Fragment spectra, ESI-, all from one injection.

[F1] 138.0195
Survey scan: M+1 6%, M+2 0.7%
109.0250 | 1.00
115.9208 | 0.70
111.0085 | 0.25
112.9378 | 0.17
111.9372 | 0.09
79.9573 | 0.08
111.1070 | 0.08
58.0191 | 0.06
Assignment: Likely formula C6H5NO3 ([M-H]-, ion C6H4NO3-). Some main peaks are unassigned, so the spectrum may be mixed. Retention time: 25.6 min. CE 40.

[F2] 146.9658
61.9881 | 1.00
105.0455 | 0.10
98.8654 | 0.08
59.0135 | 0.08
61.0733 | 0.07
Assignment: No confident match or formula. Retention time: 25.4 min. CE 40.

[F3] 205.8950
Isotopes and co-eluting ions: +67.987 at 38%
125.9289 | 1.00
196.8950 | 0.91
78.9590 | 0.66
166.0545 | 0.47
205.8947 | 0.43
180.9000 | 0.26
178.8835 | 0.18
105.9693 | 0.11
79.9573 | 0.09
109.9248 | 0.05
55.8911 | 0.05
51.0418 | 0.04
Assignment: Likely inorganic or metal-containing ion. Confidence 0.80. Retention time: 25.5 min. CE 40.

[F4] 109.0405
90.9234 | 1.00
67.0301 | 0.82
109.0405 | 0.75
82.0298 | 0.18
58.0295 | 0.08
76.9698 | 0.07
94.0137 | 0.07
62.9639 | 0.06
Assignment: Likely formula C5H6N2O ([M-H]-, ion C5H5N2O-). Confidence 0.99. Retention time: 25.7 min. CE 40.
Peaks: m/z 67.0301 C3H3N2- (loss of C2H2O); m/z 82.0298 C4H4NO- (loss of HCN); m/z 109.0405 C5H5N2O- precursor
Structure candidates for C5H6N2O [M-H]-, most likely first: 1-Acetylimidazole, CC(=O)n1ccnc1 (0.30); 1-acetylaziridine-2-carbonitrile, CC(=O)N1CC1C#N (0.10); N-[(Z)-2-cyanoethenyl]acetamide, CC(=O)NC=CC#N (0.07); N-(1-cyanoethenyl)acetamide, C=C(C#N)NC(C)=O (0.04); something else (0.49)

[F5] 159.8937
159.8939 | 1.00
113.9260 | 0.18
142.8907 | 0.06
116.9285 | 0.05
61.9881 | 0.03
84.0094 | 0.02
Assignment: Likely inorganic or metal-containing ion. Confidence 0.80. Retention time: 25.5 min. CE 40.

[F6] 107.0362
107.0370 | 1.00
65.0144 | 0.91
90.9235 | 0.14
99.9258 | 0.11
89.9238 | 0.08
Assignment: Likely formula C4H4N4 ([M-H]-, ion C4H3N4-). Confidence 0.86. Retention time: 25.4 min. CE 40.
Peaks: m/z 65.0144 C3HN2- (loss of CH2N2); m/z 107.0370 C4H3N4- precursor

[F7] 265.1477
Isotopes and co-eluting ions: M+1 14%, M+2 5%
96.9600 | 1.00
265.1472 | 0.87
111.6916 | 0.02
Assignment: Likely formula C12H26O4S ([M-H]-, ion C12H25O4S-). Class: Organic sulfuric acids and derivatives. A better scan would help confirm this. Confidence 0.87. Retention time: 25.2 min. CE 40.
Peaks: m/z 96.9600 HO4S-; m/z 265.1472 C12H25O4S- precursor
Structure candidates for C12H26O4S [M-H]-, most likely first: Dodecyl sulfate, CCCCCCCCCCCCOS(=O)(=O)O (0.30); dodecan-5-yl hydrogen sulfate, CCCCCCCC(CCCC)OS(=O)(=O)O (0.04); 2-butyloctyl hydrogen sulfate, CCCCCCC(CCCC)COS(=O)(=O)O (0.03); dodecan-4-yl hydrogen sulfate, CCCCCCCCC(CCC)OS(=O)(=O)O (0.03); 2-methylundecyl hydrogen sulfate, CCCCCCCCCC(C)COS(=O)(=O)O (0.03); something else (0.57)

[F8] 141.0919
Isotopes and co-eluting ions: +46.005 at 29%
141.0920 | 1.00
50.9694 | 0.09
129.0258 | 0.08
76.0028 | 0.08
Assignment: Ion formula C8H13O2-; adduct and structure open. Retention time: 25.7 min. CE 40.

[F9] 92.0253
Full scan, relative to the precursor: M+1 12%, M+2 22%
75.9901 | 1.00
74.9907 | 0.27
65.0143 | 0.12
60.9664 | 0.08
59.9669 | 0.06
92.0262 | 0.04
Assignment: Best ion formula, uncertain: C4H2N3-. This spectrum alone may not be enough to confirm it. Some main peaks are unassigned, so the spectrum may be mixed. Retention time: 25.4 min. CE 40.

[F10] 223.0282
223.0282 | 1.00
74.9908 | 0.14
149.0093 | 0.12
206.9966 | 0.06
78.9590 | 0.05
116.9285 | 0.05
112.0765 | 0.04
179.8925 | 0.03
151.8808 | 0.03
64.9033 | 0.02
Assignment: Formula candidates: C7H11O6S- (46% of fragment height). The first would be C7H12O6S as [M-H]-. Assuming C7H11O6S-: fragment formulas: 206.9966 C6H7O6S-, 149.0093 C4H5O6-, 74.9908 C2H3OS-. Retention time: 25.7 min. CE 40.

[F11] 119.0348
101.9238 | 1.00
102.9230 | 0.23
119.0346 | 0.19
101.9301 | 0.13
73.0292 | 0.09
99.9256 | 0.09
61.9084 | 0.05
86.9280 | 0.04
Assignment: Likely inorganic or metal-containing ion. Confidence 0.80. The spectrum may be mixed. Retention time: 25.6 min. CE 40.

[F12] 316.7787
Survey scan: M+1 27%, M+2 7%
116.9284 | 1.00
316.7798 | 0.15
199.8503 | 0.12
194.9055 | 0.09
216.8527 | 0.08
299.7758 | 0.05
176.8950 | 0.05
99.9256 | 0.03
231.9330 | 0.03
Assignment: Likely inorganic or metal-containing ion. Confidence 0.80. Retention time: 25.7 min. CE 40.

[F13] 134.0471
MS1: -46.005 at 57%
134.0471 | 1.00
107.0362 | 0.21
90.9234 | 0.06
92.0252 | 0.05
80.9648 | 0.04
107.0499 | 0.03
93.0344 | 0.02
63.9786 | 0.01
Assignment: Precursor loses HCN to 107.0362. Fragments with one fitting formula: 107.0362 C4H3N4-, 93.0344 C6H5O-, 92.0252 C4H2N3-. Retention time: 25.5 min. CE 40.

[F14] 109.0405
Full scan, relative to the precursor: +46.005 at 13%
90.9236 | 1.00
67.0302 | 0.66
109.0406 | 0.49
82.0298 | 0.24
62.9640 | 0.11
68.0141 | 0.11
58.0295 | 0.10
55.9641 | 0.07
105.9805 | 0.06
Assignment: Likely formula C5H6N2O ([M-H]-, ion C5H5N2O-). Retention time: 25.3 min. CE 40.

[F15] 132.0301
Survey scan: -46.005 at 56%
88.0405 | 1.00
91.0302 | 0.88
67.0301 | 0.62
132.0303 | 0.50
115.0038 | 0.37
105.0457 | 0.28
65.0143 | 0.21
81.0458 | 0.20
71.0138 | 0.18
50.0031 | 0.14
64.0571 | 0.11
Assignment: Best ion formula, uncertain: C4H6NO4-. This spectrum alone may not be enough to confirm it. Retention time: 25.5 min. CE 40.

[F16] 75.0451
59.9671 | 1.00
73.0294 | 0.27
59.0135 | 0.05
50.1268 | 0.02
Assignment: Likely formula C3H8O2 ([M-H]-, ion C3H7O2-). The spectrum may be mixed. Retention time: 25.6 min. CE 40.

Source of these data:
Acquired on: Thermo Q Exactive HF-X Orbitrap
Study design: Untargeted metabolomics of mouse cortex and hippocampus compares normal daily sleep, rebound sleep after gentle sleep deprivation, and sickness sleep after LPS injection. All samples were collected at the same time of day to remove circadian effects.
Method: data-dependent MS/MS, negative mode
Run type: pooled QC
Sample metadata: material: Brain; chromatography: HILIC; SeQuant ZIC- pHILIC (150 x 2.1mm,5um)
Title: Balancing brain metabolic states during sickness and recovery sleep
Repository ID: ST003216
